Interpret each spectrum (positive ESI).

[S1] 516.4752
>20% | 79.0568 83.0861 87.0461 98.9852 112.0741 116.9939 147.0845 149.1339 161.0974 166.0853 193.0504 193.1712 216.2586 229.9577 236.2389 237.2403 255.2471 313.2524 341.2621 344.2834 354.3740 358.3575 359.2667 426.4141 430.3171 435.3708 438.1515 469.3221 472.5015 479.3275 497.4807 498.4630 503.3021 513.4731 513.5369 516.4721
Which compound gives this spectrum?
Best ion formula, uncertain: C34H62NO2+. This scan alone may not settle the call. RT 541 s.

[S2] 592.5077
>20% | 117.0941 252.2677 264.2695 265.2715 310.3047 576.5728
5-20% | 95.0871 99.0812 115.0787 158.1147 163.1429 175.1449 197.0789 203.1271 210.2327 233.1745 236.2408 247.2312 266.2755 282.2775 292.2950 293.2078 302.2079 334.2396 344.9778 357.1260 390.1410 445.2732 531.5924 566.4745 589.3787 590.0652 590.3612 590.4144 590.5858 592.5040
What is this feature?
A weak lead: Cer 40:7;O2, C40H67NO3, [M+H-H2O]+. Much of the strong signal is not assigned to this ion. RT 555 s.

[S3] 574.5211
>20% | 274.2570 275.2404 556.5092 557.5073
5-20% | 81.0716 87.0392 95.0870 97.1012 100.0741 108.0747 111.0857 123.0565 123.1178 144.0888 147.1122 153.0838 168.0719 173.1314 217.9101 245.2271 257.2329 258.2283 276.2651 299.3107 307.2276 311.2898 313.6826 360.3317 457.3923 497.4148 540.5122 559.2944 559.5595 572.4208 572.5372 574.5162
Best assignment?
Precursor loses H2O to 556.5092. Small ions: 97.1012 C7H13+. Tentative formulas, best first: C37H68NO3+, score 0.41. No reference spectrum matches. RT 569 s.

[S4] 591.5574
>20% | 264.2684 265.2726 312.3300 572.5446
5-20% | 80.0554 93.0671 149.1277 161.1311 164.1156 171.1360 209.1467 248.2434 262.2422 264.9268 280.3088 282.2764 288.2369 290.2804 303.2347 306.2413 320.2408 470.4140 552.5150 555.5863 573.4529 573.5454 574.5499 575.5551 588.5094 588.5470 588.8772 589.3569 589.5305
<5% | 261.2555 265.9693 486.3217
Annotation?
Best ion formula, uncertain: C36H71N4O2+. Much of the strong signal is not assigned to this ion. RT 601 s.

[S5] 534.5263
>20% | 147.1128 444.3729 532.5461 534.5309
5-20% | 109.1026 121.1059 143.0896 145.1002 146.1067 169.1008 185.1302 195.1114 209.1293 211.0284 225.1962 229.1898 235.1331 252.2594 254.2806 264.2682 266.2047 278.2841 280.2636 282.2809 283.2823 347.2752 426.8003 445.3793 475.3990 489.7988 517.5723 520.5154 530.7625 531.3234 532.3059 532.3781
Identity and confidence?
Best ion formula, uncertain: C35H68NO2+. This scan alone may not settle the call. Much of the strong signal is not assigned to this ion. RT 606 s.

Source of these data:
Sample origin: Homo sapiens
Mass spectrometer: maXis
Study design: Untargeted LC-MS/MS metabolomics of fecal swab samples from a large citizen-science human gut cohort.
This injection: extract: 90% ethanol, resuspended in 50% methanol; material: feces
Title: AmericanGut3K dataset
Repository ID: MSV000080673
